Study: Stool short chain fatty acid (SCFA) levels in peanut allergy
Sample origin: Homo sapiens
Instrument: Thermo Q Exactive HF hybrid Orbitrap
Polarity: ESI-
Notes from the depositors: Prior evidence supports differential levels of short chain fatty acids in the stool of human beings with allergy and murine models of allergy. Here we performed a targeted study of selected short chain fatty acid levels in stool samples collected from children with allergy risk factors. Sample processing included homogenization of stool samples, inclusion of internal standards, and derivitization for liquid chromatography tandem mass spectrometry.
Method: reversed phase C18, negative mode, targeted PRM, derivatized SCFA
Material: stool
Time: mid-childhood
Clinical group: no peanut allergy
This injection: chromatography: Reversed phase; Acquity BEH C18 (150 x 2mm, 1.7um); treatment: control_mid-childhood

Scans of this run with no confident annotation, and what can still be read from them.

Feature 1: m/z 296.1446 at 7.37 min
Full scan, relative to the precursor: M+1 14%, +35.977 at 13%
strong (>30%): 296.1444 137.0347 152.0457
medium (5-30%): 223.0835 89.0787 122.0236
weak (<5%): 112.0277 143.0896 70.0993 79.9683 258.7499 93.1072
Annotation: No confident formula. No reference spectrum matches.

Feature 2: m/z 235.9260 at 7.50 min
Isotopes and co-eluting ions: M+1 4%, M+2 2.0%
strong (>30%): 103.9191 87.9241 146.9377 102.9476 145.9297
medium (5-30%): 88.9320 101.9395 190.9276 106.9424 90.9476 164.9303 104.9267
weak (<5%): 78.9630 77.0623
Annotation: Reads as inorganic or metal-containing ion.

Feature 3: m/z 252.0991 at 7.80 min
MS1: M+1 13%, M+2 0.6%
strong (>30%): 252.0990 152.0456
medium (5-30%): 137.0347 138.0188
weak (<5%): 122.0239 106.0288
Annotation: Ion formula probably C11H14N3O4-.
Fragment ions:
252.0990 C11H14N3O4- (precursor)
152.0456 C6H6N3O2-
138.0188 C6H4NO3-
122.0239 C6H4NO2-
106.0288 C6H4NO-
Chance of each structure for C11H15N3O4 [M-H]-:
tert-butyl N-(4-nitroanilino)carbamate, CC(C)(C)OC(=O)NNc1ccc([N+](=O)[O-])cc1 18%
not listed 82%

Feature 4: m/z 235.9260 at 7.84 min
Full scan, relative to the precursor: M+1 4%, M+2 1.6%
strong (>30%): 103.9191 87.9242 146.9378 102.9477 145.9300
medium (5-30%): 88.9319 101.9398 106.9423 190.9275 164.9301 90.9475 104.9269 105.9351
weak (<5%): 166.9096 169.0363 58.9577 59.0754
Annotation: Reads as inorganic or metal-containing ion.

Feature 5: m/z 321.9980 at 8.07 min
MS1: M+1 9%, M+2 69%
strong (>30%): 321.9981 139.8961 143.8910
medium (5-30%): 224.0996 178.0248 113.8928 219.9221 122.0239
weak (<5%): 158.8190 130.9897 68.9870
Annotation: Reads as inorganic or metal-containing ion.

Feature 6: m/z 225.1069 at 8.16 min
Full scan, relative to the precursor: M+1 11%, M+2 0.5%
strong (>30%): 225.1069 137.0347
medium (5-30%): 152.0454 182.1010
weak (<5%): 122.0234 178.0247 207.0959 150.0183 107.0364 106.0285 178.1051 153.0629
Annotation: Losses from the precursor: HNCO to 182.1010. No confident formula. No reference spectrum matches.

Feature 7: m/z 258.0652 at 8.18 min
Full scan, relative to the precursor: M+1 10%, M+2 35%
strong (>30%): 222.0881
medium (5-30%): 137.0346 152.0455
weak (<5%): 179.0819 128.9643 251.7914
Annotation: C10H13ClN3O3-; most likely C10H13N3O3 as [M+Cl]-. No structure assigned. This ion alone may not settle the call.
Fragment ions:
222.0881 C10H12N3O3- (loss of HCl)
179.0819 C9H11N2O2- (loss of CH2ClNO)
152.0455 C6H6N3O2-

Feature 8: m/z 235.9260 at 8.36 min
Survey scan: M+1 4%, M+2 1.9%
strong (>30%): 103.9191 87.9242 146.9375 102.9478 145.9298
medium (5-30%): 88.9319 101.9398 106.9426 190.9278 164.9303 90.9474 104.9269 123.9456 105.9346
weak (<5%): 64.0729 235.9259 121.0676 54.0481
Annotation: Reads as inorganic or metal-containing ion.

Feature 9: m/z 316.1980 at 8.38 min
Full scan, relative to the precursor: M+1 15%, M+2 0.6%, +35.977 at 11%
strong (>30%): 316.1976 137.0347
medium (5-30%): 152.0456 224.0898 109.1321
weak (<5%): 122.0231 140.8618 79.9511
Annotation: No confident formula. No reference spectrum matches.

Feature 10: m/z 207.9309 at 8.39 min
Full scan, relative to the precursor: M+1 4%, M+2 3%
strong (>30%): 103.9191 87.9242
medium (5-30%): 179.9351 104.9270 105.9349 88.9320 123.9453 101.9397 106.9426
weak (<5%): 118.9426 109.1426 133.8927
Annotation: Reads as inorganic or metal-containing ion.

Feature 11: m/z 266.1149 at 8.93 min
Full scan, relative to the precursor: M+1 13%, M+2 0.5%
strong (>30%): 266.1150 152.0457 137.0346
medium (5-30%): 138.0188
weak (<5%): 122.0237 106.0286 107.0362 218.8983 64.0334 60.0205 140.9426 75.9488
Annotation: No confident formula. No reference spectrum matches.

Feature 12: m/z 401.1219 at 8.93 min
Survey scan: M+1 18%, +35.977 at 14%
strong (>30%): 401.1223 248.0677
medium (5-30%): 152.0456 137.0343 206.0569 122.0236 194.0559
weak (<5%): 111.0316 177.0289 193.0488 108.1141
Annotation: Ion formula probably C17H17N6O6-.
Fragment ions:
401.1223 C17H17N6O6- (precursor)
248.0677 C11H10N3O4-
206.0569 C9H8N3O3-
194.0559 C8H8N3O3-
152.0456 C6H6N3O2-
122.0236 C6H4NO2-

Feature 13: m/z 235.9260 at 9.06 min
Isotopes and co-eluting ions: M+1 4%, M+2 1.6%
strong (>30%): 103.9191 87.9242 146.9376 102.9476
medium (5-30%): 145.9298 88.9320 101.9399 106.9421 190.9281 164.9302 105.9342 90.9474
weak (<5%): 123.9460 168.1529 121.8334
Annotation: Reads as inorganic or metal-containing ion.

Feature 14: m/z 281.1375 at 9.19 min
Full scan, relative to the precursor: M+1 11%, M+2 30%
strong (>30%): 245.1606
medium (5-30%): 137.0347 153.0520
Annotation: Losses from the precursor: HCl to 245.1606. No confident formula. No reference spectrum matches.

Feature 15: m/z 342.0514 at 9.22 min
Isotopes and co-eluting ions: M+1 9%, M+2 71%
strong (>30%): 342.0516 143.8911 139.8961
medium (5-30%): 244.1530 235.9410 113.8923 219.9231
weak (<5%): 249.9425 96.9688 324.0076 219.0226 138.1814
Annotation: Reads as inorganic or metal-containing ion.

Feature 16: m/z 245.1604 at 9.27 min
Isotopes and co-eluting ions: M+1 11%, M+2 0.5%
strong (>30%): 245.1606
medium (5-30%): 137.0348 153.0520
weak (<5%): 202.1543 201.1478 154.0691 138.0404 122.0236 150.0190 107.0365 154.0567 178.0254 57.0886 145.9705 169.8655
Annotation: Losses from the precursor: HNCO to 202.1543. No confident formula. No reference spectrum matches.

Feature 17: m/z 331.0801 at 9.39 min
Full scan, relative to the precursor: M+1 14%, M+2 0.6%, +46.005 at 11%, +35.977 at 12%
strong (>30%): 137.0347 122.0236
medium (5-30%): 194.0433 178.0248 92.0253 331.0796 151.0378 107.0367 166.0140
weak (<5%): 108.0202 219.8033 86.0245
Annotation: Likely 1,3-bis(4-nitroanilino)urea, O=C(NNc1ccc([N+](=O)[O-])cc1)NNc1ccc([N+](=O)[O-])cc1 (C13H12N6O5, [M-H]-).
Fragment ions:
331.0796 C13H11N6O5- (precursor)
194.0433 C7H6N4O3-•
178.0248 C7H4N3O3-
166.0140 C7H4NO4-
122.0236 C6H4NO2-
108.0202 C4H2N3O-
107.0367 C4H3N4-
92.0253 C4H2N3-
Chance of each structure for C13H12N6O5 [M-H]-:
1,3-bis(4-nitroanilino)urea, O=C(NNc1ccc([N+](=O)[O-])cc1)NNc1ccc([N+](=O)[O-])cc1 72%
not listed 28%

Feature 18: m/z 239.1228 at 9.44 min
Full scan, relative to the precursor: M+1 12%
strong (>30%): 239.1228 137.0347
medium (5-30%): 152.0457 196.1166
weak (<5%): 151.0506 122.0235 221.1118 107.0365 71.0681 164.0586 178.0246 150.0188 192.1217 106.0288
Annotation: Losses from the precursor: HNCO to 196.1166. No confident formula. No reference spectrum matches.

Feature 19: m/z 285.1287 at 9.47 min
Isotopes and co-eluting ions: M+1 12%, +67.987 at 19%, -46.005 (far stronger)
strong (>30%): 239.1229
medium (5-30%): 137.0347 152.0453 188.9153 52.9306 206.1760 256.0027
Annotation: Losses from the precursor: CH2O2 to 239.1229. No confident formula. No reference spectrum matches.

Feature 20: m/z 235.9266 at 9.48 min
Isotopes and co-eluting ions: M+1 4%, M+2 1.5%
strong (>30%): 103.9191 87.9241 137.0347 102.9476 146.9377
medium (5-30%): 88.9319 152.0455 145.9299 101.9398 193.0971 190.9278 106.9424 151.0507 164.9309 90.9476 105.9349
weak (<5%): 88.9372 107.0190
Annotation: Reads as inorganic or metal-containing ion.

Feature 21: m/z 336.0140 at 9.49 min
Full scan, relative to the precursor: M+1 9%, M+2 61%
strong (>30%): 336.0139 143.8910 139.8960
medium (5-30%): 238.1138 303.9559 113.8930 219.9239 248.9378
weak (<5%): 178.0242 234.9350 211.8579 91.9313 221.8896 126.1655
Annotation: Reads as inorganic or metal-containing ion.

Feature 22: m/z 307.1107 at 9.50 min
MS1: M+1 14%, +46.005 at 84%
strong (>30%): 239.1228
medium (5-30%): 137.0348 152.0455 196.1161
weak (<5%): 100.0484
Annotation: No confident formula. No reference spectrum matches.

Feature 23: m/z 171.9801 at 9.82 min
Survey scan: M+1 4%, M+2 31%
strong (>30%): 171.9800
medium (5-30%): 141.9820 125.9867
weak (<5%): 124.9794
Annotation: C6H3ClNO3-; most likely C6H4ClNO3 as [M-H]-. No structure assigned.

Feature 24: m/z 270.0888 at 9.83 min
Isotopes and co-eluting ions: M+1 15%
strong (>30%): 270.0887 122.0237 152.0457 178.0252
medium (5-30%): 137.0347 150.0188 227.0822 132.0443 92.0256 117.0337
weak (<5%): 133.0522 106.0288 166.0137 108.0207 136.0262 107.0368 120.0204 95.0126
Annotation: Likely N'-(4-nitrophenyl)-2-phenylacetohydrazide, O=C(Cc1ccccc1)NNc1ccc([N+](=O)[O-])cc1 (C14H13N3O3, [M-H]-).
Fragment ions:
270.0887 C14H12N3O3- (precursor)
227.0822 C13H11N2O2- (loss of HNCO)
178.0252 C7H4N3O3- (loss of C7H8)
152.0457 C6H6N3O2-
150.0188 C7H4NO3-
132.0443 C8H6NO-
122.0237 C6H4NO2-
117.0337 C8H5O-
108.0207 C4H2N3O-
106.0288 C6H4NO-
92.0256 C4H2N3-
Chance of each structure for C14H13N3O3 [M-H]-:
N'-(4-nitrophenyl)-2-phenylacetohydrazide, O=C(Cc1ccccc1)NNc1ccc([N+](=O)[O-])cc1 74%
not listed 26%

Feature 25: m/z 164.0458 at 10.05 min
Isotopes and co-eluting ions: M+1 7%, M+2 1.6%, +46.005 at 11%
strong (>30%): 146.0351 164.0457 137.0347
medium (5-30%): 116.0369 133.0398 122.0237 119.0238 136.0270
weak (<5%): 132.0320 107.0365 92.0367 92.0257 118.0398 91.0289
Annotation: Ion formula probably C7H6N3O2-.
Fragment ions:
164.0457 C7H6N3O2- (precursor)
146.0351 C7H4N3O- (loss of H2O)
122.0237 C6H4NO2- (loss of CH2N2)
